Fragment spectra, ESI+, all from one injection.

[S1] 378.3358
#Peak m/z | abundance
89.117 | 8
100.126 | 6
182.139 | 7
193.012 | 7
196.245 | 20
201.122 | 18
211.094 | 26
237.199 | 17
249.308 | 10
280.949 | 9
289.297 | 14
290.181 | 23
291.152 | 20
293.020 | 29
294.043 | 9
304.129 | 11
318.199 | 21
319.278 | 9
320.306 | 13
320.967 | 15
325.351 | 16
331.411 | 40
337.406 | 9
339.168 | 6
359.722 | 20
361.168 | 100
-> Tentative composition C22H45NNaO2+. This ion alone may not settle the call. Some main peaks are unassigned, so the spectrum may be mixed. RT 768 s.

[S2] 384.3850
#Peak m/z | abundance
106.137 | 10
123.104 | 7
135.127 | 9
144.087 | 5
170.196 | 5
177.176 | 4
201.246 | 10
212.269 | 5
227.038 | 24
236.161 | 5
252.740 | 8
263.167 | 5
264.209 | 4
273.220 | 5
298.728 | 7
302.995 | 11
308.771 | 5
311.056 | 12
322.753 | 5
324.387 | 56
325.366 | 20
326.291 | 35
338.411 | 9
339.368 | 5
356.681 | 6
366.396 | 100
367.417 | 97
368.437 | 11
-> Tentative composition C24H50NO2+. Some main peaks are unassigned, so the spectrum may be mixed. RT 771 s.

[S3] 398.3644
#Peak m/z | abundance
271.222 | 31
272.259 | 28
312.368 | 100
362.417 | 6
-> Tentative composition C24H48NO3+. Some main peaks are unassigned, so the spectrum may be mixed. RT 781 s.

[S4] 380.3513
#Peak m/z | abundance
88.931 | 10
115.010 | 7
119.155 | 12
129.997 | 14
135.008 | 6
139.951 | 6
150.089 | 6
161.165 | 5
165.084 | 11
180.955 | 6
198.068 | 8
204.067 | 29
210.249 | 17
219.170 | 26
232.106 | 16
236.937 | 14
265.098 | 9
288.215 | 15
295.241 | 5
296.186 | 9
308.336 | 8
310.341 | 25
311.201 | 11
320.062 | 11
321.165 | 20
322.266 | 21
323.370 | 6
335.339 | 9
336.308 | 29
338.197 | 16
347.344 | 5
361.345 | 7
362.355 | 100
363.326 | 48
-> Tentative composition C22H47NNaO2+. This ion alone may not settle the call. Some main peaks are unassigned, so the spectrum may be mixed. RT 765 s.

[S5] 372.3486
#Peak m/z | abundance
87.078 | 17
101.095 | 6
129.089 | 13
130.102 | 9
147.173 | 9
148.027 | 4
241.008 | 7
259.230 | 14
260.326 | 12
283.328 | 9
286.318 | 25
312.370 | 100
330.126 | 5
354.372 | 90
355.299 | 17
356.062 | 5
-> Tentative composition C22H46NO3+. Some main peaks are unassigned, so the spectrum may be mixed. RT 768 s.

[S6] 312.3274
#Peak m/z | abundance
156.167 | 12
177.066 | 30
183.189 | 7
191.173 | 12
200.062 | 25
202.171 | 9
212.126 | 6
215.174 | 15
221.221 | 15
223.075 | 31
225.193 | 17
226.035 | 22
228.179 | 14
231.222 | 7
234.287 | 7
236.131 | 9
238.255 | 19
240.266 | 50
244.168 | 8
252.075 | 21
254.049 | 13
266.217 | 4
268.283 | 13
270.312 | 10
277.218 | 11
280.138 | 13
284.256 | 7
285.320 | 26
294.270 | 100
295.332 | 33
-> Tentative composition C20H42NO+. Some main peaks are unassigned, so the spectrum may be mixed. RT 774 s.

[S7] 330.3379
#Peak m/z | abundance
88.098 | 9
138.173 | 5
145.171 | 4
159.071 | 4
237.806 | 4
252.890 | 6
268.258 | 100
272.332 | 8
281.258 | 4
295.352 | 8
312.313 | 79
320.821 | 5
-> Tentative composition C20H44NO2+. A better scan would help confirm this. Some main peaks are unassigned, so the spectrum may be mixed. RT 773 s.

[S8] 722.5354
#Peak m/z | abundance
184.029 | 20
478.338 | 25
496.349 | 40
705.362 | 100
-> Tentative composition C38H77NO9P+. A better scan would help confirm this. Some main peaks are unassigned, so the spectrum may be mixed. RT 798 s.

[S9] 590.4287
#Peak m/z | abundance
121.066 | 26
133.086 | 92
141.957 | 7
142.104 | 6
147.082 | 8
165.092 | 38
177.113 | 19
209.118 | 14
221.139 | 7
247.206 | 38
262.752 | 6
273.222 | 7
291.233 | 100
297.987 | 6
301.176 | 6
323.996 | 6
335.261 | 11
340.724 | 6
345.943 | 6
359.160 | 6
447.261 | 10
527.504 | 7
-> Tentatively CCCCCCCCCc1ccc(OCCOCCOCCOCCOCCOCCOCCOCCO)cc1 or a related isomer (C31H56O9, [M+NH4]+). RT 773 s.
Assigned peaks: 121.066: C8H9O+; 147.082: C10H11O+; 165.092: C10H13O2+; 209.118: C12H17O3+; 247.206: C17H27O+; 273.222: C19H29O+; 291.233: C19H31O2+; 447.261: C22H39O9+
Possible structures for C31H56O9 [M+NH4]+ (probability): 0.33 CCCCCCCCCc1ccc(OCCOCCOCCOCCOCCOCCOCCOCCO)cc1; 0.04 CCC(C)CCC(CC)c1ccc(OCCOCCOCCOCCOCCOCCOCCOCCO)cc1; 0.04 CCCCCCC(C)(C)c1ccc(OCCOCCOCCOCCOCCOCCOCCOCCO)cc1; 0.03 CCCCC(CCCC)c1ccc(OCCOCCOCCOCCOCCOCCOCCOCCO)cc1; 0.56 something else

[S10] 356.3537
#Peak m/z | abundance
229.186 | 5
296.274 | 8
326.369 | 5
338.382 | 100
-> The ion is C22H46NO2+. Some main peaks are unassigned, so the spectrum may be mixed. RT 778 s.

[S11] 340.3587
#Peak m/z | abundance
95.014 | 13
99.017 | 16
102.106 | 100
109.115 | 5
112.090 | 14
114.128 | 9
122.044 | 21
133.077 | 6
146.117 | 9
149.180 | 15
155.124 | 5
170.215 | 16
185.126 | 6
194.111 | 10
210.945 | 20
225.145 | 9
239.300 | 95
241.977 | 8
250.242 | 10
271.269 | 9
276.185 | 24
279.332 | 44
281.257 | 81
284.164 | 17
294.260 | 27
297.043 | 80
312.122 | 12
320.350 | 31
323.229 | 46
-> Tentative composition C22H46NO+. This ion alone may not settle the call. Some main peaks are unassigned, so the spectrum may be mixed. RT 766 s.

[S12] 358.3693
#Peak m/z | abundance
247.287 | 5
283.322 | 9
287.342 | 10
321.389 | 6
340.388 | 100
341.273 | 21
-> Tentative composition C22H48NO2+. RT 805 s.

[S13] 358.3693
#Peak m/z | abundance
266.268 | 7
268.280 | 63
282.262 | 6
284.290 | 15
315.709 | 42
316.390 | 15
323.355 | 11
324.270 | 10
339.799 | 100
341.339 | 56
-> Tentative composition C22H48NO2+. RT 765 s.

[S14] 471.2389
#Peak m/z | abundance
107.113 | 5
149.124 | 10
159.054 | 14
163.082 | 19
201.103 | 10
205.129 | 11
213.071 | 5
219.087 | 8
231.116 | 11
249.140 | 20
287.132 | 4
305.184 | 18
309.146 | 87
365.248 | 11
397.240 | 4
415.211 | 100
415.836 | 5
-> The ion is C27H35O7+. A better scan would help confirm this. RT 791 s.

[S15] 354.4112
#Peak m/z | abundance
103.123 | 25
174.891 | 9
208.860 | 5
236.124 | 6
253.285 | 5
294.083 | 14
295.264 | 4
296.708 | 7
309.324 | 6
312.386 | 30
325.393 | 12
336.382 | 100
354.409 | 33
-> Tentative composition C24H52N+. A better scan would help confirm this. Some main peaks are unassigned, so the spectrum may be mixed. RT 801 s.

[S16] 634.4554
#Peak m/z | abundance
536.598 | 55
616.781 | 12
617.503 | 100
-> The ion is C33H64NO10+. A better scan would help confirm this. Some main peaks are unassigned, so the spectrum may be mixed. RT 766 s.

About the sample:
Organism: Homo sapiens
Instrument: LTQ Orbitrap Velos
Treatment: viral protein NSP13 plasmid
Material: cells
Time: 48 h
Strain: HEK293T
Project: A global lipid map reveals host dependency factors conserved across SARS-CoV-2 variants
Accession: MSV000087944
